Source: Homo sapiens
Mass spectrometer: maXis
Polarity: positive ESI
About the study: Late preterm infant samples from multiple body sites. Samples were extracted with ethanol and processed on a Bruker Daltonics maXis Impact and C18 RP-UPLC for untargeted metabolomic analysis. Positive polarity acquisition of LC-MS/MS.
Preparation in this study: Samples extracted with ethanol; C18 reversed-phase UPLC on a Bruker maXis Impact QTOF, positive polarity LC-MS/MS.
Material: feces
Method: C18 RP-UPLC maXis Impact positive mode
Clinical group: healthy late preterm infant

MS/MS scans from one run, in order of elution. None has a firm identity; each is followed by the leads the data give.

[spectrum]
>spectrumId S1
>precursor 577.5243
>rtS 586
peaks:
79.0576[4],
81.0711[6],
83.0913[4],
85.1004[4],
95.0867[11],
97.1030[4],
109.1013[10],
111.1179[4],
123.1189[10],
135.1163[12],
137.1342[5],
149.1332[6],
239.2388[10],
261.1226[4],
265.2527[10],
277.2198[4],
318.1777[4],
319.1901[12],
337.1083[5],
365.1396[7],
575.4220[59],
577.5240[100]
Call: Ion formula probably C37H69O4+. This scan alone may not settle the call.

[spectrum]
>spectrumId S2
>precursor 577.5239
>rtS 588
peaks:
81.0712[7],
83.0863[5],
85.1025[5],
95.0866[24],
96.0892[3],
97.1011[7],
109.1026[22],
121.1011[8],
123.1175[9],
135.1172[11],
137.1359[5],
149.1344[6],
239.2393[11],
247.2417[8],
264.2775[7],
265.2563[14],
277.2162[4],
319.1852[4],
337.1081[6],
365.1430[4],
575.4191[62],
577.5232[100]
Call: Ion formula probably C37H69O4+. This scan alone may not settle the call. Confidence 0.82.
Peaks: 577.5232 precursor | 277.2162 C18H29O2+ | 265.2563 C18H33O+ | 247.2417 C18H31+ | 239.2393 C16H31O+ | 149.1344 C11H17+ | 135.1172 C10H15+ | 123.1175 C9H15+ | 121.1011 C9H13+ | 109.1026 C8H13+ | 97.1011 C7H13+ | 95.0866 C7H11+ | 85.1025 C6H13+ | 83.0863 C6H11+ | 81.0712 C6H9+

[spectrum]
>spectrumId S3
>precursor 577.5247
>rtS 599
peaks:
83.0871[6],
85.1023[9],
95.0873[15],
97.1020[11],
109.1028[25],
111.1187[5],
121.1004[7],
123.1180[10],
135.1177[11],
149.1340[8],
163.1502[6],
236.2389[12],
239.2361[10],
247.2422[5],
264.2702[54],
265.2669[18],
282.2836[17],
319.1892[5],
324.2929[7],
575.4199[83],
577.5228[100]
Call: Ion formula probably C37H69O4+. This scan alone may not settle the call.

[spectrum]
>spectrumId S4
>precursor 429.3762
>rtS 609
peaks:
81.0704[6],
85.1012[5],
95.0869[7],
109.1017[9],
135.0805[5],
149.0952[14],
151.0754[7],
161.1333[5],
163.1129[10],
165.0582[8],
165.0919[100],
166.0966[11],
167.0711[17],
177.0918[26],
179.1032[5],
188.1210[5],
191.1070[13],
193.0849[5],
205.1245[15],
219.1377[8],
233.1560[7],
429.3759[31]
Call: Ion formula probably C29H49O2+. Confidence 0.58.
Chance of each structure: Cc1c(C)c2c(c(C)c1O)C=CC(C)(CCCC(C)CCCC(C)CCCC(C)C)O2 as [M+H]+ 0.30 | Tocopherylquinone, CC1=C(C)C(=O)C(CCC(C)(O)CCCC(C)CCCC(C)CCCC(C)C)=C(C)C1=O as [M+H-H2O]+ 0.07 | something else 0.63
Peaks: 429.3759 precursor | 233.1560 C15H21O2+ loss of C14H28 | 219.1377 C14H19O2+ | 205.1245 C13H17O2+ | 191.1070 C12H15O2+ | 177.0918 C11H13O2+ | 165.0919 C10H13O2+ | 163.1129 C11H15O+ | 161.1333 C12H17+ | 151.0754 C9H11O2+ | 149.0952 C10H13O+ | 135.0805 C9H11O+ | 109.1017 C8H13+ | 95.0869 C7H11+ | 85.1012 C6H13+ | 81.0704 C6H9+

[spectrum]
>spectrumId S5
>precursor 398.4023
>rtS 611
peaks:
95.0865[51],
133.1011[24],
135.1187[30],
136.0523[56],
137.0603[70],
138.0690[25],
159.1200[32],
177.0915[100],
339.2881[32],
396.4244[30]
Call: Ion formula C25H52NO2+; adduct and structure open. This scan alone may not settle the call.

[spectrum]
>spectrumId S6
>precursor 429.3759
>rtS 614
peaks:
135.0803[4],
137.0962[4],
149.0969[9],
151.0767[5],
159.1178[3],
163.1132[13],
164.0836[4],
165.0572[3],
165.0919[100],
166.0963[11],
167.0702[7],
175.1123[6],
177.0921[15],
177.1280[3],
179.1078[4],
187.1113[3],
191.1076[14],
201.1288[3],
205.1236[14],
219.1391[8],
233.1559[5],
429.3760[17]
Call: Ion formula probably C29H49O2+. This scan alone may not settle the call. Confidence 0.82.
Chance of each structure for C29H48O2 [M+H]+: C=C(C)CCCC(C)CCCC(C)CCCC1(C)CCc2c(C)c(O)c(C)c(C)c2O1 0.28 | something else 0.72
Peaks: 429.3760 precursor | 233.1559 C15H21O2+ loss of C14H28 | 219.1391 C14H19O2+ | 205.1236 C13H17O2+ | 191.1076 C12H15O2+ | 177.0921 C11H13O2+ | 175.1123 C12H15O+ | 165.0919 C10H13O2+ | 163.1132 C11H15O+ | 151.0767 C9H11O2+ | 149.0969 C10H13O+ | 137.0962 C9H13O+ | 135.0803 C9H11O+

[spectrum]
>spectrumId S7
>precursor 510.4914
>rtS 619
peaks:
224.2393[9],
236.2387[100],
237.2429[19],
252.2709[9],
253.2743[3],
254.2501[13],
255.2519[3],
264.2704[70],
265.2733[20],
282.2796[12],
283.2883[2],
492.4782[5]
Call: Tentatively the lipid Cer 32:1;O2 (C32H63NO3, [M+H]+). This scan alone may not settle the call. Confidence 0.62.
Peaks: 492.4782 C32H62NO2+ loss of H2O | 282.2796 C18H36NO+ | 264.2704 C18H34N+ | 254.2501 C16H32NO+ | 252.2709 C17H34N+ | 236.2387 C16H30N+ | 224.2393 C15H30N+

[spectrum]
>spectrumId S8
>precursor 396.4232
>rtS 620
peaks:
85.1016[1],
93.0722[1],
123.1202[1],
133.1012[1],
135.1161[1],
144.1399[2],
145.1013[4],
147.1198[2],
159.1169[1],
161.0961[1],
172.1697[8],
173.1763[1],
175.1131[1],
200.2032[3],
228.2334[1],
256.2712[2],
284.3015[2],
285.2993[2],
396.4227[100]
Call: Ion formula probably C26H54NO+.

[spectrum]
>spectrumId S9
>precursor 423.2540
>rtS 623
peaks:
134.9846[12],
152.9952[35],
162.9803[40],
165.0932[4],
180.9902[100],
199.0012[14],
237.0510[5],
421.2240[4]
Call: Likely formula C20H39O7P ([M+H]+, ion C20H40O7P+). This scan alone may not settle the call. Confidence 0.77.
Chance of each structure for C20H39O7P [M+H]+: dibutyl 2-dibutoxyphosphorylbutanedioate, CCCCOC(=O)CC(C(=O)OCCCC)P(=O)(OCCCC)OCCCC 0.26 | (1,4-dioctoxy-1,4-dioxobutan-2-yl)phosphonic acid, CCCCCCCCOC(=O)CC(C(=O)OCCCCCCCC)P(=O)(O)O 0.10 | something else 0.64
Peaks: 237.0510 C8H14O6P+ loss of C12H26O | 199.0012 C4H8O7P+ | 180.9902 C4H6O6P+ | 162.9803 C4H4O5P+ | 152.9952 C3H6O5P+ | 134.9846 C3H4O4P+

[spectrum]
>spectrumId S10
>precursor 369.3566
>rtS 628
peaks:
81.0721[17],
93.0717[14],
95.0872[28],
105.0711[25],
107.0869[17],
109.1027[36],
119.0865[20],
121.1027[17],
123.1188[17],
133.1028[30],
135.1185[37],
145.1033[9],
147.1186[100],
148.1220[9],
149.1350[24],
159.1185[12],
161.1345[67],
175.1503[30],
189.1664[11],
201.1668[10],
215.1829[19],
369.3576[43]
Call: Likely formula C27H48O2 ([M+H-2H2O]+, ion C27H45+). Likely class: Steroids and steroid derivatives. This scan alone may not settle the call. Confidence 0.73.
Chance of each structure for C27H48O2 [M+H-2H2O]+: 5-beta-cholestan-3-beta,6-beta-diol, CC(C)CCCC(C)C1CCC2C3CC(O)C4CC(O)CCC4(C)C3CCC12C 0.10 | CC(C)CCCC(C)C1CCC2C3CCC4CC(O)CC(O)C4(C)C3CCC12C 0.05 | 5beta-cholestane-3alpha,7alpha-diol, CC(C)CCCC(C)C1CCC2C3C(O)CC4CC(O)CCC4(C)C3CCC12C 0.04 | 5alpha-Hydroxycholesterol, CC(C)CCCC(C)C1CCC2C3CCC4(O)CC(O)CCC4(C)C3CCC12C 0.04 | something else 0.77
Peaks: 369.3576 precursor | 215.1829 C16H23+ loss of C11H22 | 201.1668 C15H21+ loss of C12H24 | 189.1664 C14H21+ loss of C13H24 | 175.1503 C13H19+ loss of C14H26 | 161.1345 C12H17+ | 159.1185 C12H15+ | 149.1350 C11H17+ | 147.1186 C11H15+ | 145.1033 C11H13+ | 135.1185 C10H15+ | 133.1028 C10H13+ | 123.1188 C9H15+ | 121.1027 C9H13+ | 119.0865 C9H11+ | 109.1027 C8H13+ | 107.0869 C8H11+ | 105.0711 C8H9+ | 95.0872 C7H11+ | 93.0717 C7H9+ | 81.0721 C6H9+

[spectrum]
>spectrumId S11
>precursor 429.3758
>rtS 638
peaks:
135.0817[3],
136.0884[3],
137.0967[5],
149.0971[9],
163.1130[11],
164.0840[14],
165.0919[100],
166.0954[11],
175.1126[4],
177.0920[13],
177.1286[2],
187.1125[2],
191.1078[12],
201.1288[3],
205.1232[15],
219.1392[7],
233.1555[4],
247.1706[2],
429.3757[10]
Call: Likely formula C29H48O2 ([M+H]+, ion C29H49O2+). Likely class: Prenol lipids. Confidence 0.74.
Chance of each structure for C29H48O2 [M+H]+: C=C(C)CCCC(C)CCCC(C)CCCC1(C)CCc2c(C)c(O)c(C)c(C)c2O1 0.30 | C=C(C)C(CCC(C)CCCC(C)C)CCC1(C)CCc2c(C)c(O)c(C)c(C)c2O1 0.03 | something else 0.67
Peaks: 429.3757 precursor | 219.1392 C14H19O2+ | 205.1232 C13H17O2+ | 191.1078 C12H15O2+ | 177.0920 C11H13O2+ | 175.1126 C12H15O+ | 165.0919 C10H13O2+ | 163.1130 C11H15O+ | 149.0971 C10H13O+ | 137.0967 C9H13O+

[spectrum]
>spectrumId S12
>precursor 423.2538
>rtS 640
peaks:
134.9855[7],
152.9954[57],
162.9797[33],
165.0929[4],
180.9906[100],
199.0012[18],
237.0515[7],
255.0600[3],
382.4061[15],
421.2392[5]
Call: Tentatively dibutyl 2-dibutoxyphosphorylbutanedioate, CCCCOC(=O)CC(C(=O)OCCCC)P(=O)(OCCCC)OCCCC (C20H39O7P, [M+H]+). This scan alone may not settle the call. Confidence 0.55.
Chance of each structure for C20H39O7P [M+H]+: dibutyl 2-dibutoxyphosphorylbutanedioate, CCCCOC(=O)CC(C(=O)OCCCC)P(=O)(OCCCC)OCCCC 0.55 | something else 0.45
Peaks: 237.0515 C8H14O6P+ loss of C12H26O | 180.9906 C4H6O6P+ | 165.0929 C10H13O2+ | 162.9797 C4H4O5P+ | 152.9954 C3H6O5P+ | 134.9855 C3H4O4P+

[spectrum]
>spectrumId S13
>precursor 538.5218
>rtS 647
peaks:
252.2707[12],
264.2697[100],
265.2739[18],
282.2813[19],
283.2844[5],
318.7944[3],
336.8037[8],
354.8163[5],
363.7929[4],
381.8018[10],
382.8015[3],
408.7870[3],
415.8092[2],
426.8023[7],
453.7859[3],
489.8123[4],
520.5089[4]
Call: Probably Cer 34:1;O2, C34H67NO3, as [M+H]+. Confidence 0.76.
Peaks: 282.2813 C18H36NO+ | 264.2697 C18H34N+ | 252.2707 C17H34N+

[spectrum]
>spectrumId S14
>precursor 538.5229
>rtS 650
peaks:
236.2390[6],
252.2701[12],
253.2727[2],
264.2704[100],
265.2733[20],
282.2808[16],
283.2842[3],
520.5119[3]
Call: Tentatively the lipid Cer 34:1;O2 (C34H67NO3, [M+H]+). This scan alone may not settle the call. Confidence 0.62.
Peaks: 282.2808 C18H36NO+ | 264.2704 C18H34N+ | 252.2701 C17H34N+ | 236.2390 C16H30N+

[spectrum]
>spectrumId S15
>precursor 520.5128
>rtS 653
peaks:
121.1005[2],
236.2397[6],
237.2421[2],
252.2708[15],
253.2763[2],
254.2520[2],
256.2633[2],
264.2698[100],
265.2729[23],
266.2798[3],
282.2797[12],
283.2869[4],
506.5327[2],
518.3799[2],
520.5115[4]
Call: Probably Cer 34:1;O2, C34H67NO3, as [M+H-H2O]+. Confidence 0.72.
Peaks: 520.5115 precursor | 282.2797 C18H36NO+ | 264.2698 C18H34N+ | 252.2708 C17H34N+ | 236.2397 C16H30N+

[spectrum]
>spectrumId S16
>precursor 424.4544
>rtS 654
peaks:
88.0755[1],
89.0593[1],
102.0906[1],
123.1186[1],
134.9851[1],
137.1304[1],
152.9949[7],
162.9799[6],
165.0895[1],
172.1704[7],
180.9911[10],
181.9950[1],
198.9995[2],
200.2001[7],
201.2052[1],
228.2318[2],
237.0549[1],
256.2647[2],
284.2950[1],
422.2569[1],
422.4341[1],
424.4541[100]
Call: Ion formula C28H58NO+; adduct and structure open. This scan alone may not settle the call.

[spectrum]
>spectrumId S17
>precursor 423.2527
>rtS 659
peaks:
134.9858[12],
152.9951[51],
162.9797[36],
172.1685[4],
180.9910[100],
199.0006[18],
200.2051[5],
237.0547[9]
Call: Tentatively dibutyl 2-dibutoxyphosphorylbutanedioate, CCCCOC(=O)CC(C(=O)OCCCC)P(=O)(OCCCC)OCCCC (C20H39O7P, [M+H]+). This scan alone may not settle the call. Confidence 0.56.
Chance of each structure for C20H39O7P [M+H]+: dibutyl 2-dibutoxyphosphorylbutanedioate, CCCCOC(=O)CC(C(=O)OCCCC)P(=O)(OCCCC)OCCCC 0.56 | something else 0.44
Peaks: 237.0547 C8H14O6P+ loss of C12H26O | 199.0006 C4H8O7P+ | 180.9910 C4H6O6P+ | 162.9797 C4H4O5P+ | 152.9951 C3H6O5P+ | 134.9858 C3H4O4P+

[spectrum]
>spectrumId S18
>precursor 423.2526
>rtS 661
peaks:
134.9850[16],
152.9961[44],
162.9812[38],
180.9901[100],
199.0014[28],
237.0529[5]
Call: Tentatively dibutyl 2-dibutoxyphosphorylbutanedioate, CCCCOC(=O)CC(C(=O)OCCCC)P(=O)(OCCCC)OCCCC (C20H39O7P, [M+H]+). This scan alone may not settle the call. Confidence 0.57.
Chance of each structure for C20H39O7P [M+H]+: dibutyl 2-dibutoxyphosphorylbutanedioate, CCCCOC(=O)CC(C(=O)OCCCC)P(=O)(OCCCC)OCCCC 0.57 | something else 0.43
Peaks: 237.0529 C8H14O6P+ loss of C12H26O | 180.9901 C4H6O6P+ | 162.9812 C4H4O5P+ | 152.9961 C3H6O5P+ | 134.9850 C3H4O4P+

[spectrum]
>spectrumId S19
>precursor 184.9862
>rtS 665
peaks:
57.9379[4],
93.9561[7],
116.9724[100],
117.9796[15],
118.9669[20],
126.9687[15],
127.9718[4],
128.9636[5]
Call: Reads as inorganic or metal-containing ion. Confidence 0.80.

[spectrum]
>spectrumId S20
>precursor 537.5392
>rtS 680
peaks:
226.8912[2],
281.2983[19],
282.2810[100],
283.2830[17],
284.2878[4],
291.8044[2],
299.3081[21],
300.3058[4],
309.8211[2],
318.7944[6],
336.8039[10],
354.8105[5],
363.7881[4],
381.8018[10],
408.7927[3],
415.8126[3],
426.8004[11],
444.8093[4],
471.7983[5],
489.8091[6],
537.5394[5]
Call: [M+H]+ of C34H68N2O2; a weak lead is N-[2-(hexadecanoylamino)ethyl]hexadecanamide, CCCCCCCCCCCCCCCC(=O)NCCNC(=O)CCCCCCCCCCCCCCC or something close to it. Likely class: Fatty Acyls. Confidence 0.66.
Chance of each structure for C34H68N2O2 [M+H]+: N-[2-(hexadecanoylamino)ethyl]hexadecanamide, CCCCCCCCCCCCCCCC(=O)NCCNC(=O)CCCCCCCCCCCCCCC 0.66 | something else 0.34
Peaks: 537.5394 precursor | 299.3081 C18H39N2O+ | 282.2810 C18H36NO+ | 281.2983 C18H37N2+

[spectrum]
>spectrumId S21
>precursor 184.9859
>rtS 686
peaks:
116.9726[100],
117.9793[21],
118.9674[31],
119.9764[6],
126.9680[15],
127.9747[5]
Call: Reads as inorganic or metal-containing ion. Confidence 0.80.

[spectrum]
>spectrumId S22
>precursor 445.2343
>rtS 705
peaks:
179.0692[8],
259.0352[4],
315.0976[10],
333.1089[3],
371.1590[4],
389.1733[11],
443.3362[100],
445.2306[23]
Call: Ion formula probably C20H39NaO7P+. This scan alone may not settle the call. Some main peaks are unassigned, so the spectrum may be mixed.
